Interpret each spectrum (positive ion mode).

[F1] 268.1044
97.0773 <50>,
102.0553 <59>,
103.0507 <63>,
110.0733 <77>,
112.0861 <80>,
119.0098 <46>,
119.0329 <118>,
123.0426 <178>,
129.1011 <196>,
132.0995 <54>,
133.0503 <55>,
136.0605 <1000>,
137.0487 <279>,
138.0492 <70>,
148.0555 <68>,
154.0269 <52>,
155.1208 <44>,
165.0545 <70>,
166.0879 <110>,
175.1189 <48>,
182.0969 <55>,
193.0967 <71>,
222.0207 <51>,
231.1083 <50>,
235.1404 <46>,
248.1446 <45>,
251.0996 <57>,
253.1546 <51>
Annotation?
[M+H]+ of C10H13N5O4; a weak lead is Adenosine, Nc1ncnc2c1ncn2C1OC(CO)C(O)C1O or something close to it. Elutes at 100 s.
Fragment ions: 133.0503 C6H5N4+; 123.0426 C7H7O2+; 119.0329 C4H7O4+; 112.0861 C5H10N3+; 103.0507 C3H7N2O2+; 102.0553 C4H8NO2+
Ranked candidates for C10H13N5O4 [M+H]+: Adenosine, Nc1ncnc2c1ncn2C1OC(CO)C(O)C1O, p=0.25; something else, p=0.75

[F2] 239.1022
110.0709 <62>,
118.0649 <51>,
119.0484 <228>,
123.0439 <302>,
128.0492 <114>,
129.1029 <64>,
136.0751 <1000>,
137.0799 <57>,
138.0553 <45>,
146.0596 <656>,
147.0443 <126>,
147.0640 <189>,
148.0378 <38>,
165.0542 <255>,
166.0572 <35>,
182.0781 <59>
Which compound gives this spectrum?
Likely Gly-Tyr, NCC(=O)NC(Cc1ccc(O)cc1)C(=O)O or a close isomer (C11H14N2O4, [M+H]+). Class: Carboxylic acids and derivatives. Elutes at 105 s.
Fragment ions: 165.0542 C9H9O3+; 147.0443 C9H7O2+; 146.0596 C9H8NO+; 136.0751 C8H10NO+; 128.0492 C9H6N+; 123.0439 C7H7O2+; 119.0484 C8H7O+; 118.0649 C8H8N+
Ranked candidates for C11H14N2O4 [M+H]+: Gly-Tyr, NCC(=O)NC(Cc1ccc(O)cc1)C(=O)O, p=0.90; something else, p=0.10

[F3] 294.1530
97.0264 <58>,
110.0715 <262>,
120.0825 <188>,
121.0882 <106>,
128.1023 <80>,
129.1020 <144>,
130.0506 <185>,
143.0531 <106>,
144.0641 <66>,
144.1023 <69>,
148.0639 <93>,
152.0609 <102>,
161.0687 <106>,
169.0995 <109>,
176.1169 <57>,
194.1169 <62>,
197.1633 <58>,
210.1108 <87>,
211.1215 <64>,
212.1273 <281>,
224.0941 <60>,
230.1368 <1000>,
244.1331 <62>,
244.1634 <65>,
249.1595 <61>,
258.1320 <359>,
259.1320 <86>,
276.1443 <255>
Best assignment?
Tentative composition C12H24NO7+. Another ion of the same compound would help confirm this. Elutes at 116 s.
Fragment ions: 258.1320 C12H20NO5+; 230.1368 C11H20NO4+; 212.1273 C11H18NO3+; 210.1108 C11H16NO3+; 194.1169 C11H16NO2+; 152.0609 C12H8+•; 144.0641 C6H10NO3+; 121.0882 C8H11N+•

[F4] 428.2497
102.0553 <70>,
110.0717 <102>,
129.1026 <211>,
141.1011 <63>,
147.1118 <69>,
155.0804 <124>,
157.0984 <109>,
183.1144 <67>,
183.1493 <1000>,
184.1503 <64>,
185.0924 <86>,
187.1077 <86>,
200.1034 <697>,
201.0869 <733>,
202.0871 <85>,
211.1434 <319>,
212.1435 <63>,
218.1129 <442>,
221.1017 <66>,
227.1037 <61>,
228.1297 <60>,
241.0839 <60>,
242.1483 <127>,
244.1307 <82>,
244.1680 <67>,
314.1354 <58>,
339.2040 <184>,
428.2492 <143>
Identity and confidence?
[M+H]+ of C19H33N5O6; a weak lead is CCC(C)C(NC(=O)C1CCCN1)C(=O)NC(CCC(N)=O)C(=O)NC(C)C(=O)O or something close to it. Elutes at 205 s.
Fragment ions: 428.2492 C19H34N5O6+ (precursor); 244.1680 C16H22NO+; 242.1483 C11H20N3O3+; 228.1297 C5H18N5O5+; 218.1129 C8H16N3O4+; 211.1434 C11H19N2O2+; 201.0869 C8H13N2O4+; 187.1077 C8H15N2O3+; 183.1493 C10H19N2O+; 155.0804 C7H11N2O2+; 147.1118 C6H15N2O2+; 141.1011 C7H13N2O+; 129.1026 C6H13N2O+; 102.0553 C4H8NO2+
Ranked candidates for C19H33N5O6 [M+H]+: CCC(C)C(NC(=O)C1CCCN1)C(=O)NC(CCC(N)=O)C(=O)NC(C)C(=O)O, p=0.18; CC(C)CC(NC(=O)C1CCCN1)C(=O)NC(CCC(N)=O)C(=O)NC(C)C(=O)O, p=0.11; something else, p=0.71

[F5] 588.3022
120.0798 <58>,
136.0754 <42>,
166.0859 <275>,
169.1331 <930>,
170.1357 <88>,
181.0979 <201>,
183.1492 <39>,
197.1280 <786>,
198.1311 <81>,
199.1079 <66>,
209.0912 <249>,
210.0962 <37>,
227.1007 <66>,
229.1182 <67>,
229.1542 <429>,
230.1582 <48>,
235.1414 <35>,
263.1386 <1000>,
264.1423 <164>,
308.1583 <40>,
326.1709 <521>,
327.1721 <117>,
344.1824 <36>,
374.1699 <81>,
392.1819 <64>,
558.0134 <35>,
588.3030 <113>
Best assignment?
Likely CC(C)C(NC(=O)C1CCCN1)C(=O)NC(CCC(=O)O)C(=O)N1CCCC1C(=O)NC(Cc1ccccc1)C(=O)O or a close isomer (C29H41N5O8, [M+H]+). Class: Polypeptides. Elutes at 270 s.
Fragment ions: 588.3030 C29H42N5O8+ (precursor); 374.1699 C19H24N3O5+; 308.1583 C15H22N3O4+; 263.1386 C14H19N2O3+; 229.1542 C11H21N2O3+; 229.1182 C10H17N2O4+; 209.0912 C10H13N2O3+; 197.1280 C10H17N2O2+; 169.1331 C9H17N2O+; 166.0859 C9H12NO2+; 136.0754 C8H10NO+; 120.0798 C8H10N+
Ranked candidates for C29H41N5O8 [M+H]+: CC(C)C(NC(=O)C1CCCN1)C(=O)NC(CCC(=O)O)C(=O)N1CCCC1C(=O)NC(Cc1ccccc1)C(=O)O, p=0.79; something else, p=0.21

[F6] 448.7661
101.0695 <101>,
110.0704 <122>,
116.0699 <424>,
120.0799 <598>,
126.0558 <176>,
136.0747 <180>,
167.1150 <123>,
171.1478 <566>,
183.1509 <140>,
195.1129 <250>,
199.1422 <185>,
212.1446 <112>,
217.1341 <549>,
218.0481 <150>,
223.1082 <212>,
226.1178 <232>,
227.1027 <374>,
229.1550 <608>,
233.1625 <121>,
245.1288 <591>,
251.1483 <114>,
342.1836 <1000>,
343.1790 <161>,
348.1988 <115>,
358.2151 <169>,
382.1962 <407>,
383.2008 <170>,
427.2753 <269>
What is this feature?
By mass alone: 120.0799 C8H10N+, 116.0699 C5H10NO2+, 110.0704 C5H8N3+. Commonly read as 120.0799 (phenylalanine immonium), though other structures fit. Elutes at 298 s.

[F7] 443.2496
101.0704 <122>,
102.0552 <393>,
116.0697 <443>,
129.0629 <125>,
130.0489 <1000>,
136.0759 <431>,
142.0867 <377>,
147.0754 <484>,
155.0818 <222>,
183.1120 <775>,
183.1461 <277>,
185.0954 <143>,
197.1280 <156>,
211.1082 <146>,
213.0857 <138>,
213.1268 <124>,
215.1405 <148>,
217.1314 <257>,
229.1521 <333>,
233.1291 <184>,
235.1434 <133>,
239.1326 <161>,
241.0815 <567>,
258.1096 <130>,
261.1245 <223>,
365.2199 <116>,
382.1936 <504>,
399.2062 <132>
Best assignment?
By mass alone: 147.0754 C5H11N2O3+, 130.0489 C5H8NO3+, 116.0697 C5H10NO2+, 102.0552 C4H8NO2+, 101.0704 C4H9N2O+. Elutes at 299 s.

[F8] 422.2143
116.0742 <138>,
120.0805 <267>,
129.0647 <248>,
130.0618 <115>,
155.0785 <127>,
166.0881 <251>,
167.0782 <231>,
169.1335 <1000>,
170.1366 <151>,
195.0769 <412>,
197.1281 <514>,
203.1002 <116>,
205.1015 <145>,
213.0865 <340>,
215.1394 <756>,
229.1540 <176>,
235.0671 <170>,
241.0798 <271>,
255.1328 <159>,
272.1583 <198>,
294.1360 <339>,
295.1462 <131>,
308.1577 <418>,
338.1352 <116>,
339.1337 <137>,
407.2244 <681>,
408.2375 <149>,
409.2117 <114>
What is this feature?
By mass alone: 169.1335 C9H17N2O+, 129.0647 C5H9N2O2+, 120.0805 C8H10N+. Commonly read as 120.0805 (phenylalanine immonium), though other structures fit. Elutes at 331 s.

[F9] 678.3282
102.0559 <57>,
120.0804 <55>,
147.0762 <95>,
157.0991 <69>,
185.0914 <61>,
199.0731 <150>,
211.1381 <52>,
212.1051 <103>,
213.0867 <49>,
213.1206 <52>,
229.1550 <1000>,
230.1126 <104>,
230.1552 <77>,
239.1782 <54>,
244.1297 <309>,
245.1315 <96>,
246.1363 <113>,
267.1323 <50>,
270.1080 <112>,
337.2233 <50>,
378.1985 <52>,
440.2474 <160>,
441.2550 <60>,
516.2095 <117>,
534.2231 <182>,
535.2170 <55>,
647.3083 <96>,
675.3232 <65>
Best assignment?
By mass alone: 147.0762 C5H11N2O3+, 120.0804 C8H10N+. Elutes at 337 s.

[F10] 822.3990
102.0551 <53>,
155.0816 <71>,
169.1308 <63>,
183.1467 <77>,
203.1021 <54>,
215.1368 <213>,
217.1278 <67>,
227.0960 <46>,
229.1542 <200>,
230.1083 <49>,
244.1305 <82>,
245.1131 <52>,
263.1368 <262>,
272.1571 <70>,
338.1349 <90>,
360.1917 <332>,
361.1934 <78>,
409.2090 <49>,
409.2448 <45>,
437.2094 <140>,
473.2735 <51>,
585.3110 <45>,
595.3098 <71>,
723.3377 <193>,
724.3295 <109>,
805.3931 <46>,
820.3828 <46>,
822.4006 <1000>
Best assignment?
Likely formula C39H57N7O11 ([M+Na]+, ion C39H57N7NaO11+). Another ion of the same compound would help confirm this. Elutes at 364 s.
Fragment ions: 822.4006 C39H57N7NaO11+ (precursor); 805.3931 C39H56N7NaO10+•; 229.1542 C11H21N2O3+; 217.1278 C8H17N4O3+; 183.1467 C8H20N2NaO+; 169.1308 C7H18N2NaO+; 102.0551 C4H8NO2+

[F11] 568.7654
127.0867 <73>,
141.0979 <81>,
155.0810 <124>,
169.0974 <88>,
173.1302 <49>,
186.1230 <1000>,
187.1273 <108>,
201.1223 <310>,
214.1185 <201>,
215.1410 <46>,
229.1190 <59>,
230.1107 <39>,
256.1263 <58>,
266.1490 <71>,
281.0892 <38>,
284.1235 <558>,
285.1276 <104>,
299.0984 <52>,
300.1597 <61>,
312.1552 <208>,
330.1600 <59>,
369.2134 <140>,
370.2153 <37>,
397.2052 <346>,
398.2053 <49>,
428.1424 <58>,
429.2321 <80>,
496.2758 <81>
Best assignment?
By mass alone: 155.0810 C7H11N2O2+, 127.0867 C6H11N2O+. Elutes at 412 s.

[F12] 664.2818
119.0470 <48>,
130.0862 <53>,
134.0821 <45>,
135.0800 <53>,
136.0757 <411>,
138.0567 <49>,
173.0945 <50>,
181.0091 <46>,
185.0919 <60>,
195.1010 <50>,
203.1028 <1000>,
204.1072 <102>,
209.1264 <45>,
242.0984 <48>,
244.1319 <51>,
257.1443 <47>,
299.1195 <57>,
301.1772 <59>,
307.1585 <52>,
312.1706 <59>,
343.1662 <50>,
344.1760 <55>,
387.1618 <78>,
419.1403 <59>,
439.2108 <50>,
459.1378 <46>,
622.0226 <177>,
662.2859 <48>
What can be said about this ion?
By mass alone: 136.0757 C8H10NO+, 135.0800 C9H11O+, 130.0862 C6H12NO2+. Commonly read as 136.0757 (tyrosine immonium), though other structures fit. Elutes at 446 s.

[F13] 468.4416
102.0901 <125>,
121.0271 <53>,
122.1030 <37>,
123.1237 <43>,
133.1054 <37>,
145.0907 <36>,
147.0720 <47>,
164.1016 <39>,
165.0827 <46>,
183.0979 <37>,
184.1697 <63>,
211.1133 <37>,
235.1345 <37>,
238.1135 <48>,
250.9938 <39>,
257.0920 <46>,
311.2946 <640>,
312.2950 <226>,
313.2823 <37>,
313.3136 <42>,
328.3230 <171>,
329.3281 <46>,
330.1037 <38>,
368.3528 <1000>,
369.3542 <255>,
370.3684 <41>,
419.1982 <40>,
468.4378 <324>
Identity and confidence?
The ion is C29H58NO3+. A better scan would help confirm this. Elutes at 494 s.

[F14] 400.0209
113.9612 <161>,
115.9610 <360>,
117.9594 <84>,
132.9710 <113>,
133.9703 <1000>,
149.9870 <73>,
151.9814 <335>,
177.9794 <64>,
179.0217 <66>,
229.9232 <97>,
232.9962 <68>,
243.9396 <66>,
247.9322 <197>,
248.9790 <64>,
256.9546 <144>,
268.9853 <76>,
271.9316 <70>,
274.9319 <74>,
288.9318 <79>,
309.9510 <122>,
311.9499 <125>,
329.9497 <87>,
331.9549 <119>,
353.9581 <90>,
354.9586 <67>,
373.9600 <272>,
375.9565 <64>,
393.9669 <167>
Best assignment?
Reads as inorganic or metal-containing ion. Elutes at 809 s.

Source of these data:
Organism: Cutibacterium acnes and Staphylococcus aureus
MS platform: maXis
Study design: Cutibacterium acnes and Staphylococcus aureus skin bacteria were grown alone and together in BHI medium under anaerobic conditions for several days. Culture supernatants were profiled by LC-MS/MS to find metabolites changed by coculture, alongside medium and analysis blanks.
Treatment: coculture
Strain: KPA171202 and JE2
Extract: methanol-water (4:1)
Material: culture supernatant
Medium: BHI broth, anaerobic
Time: day 10
Project: C.acnes and S.aureus BHI coculture
Repository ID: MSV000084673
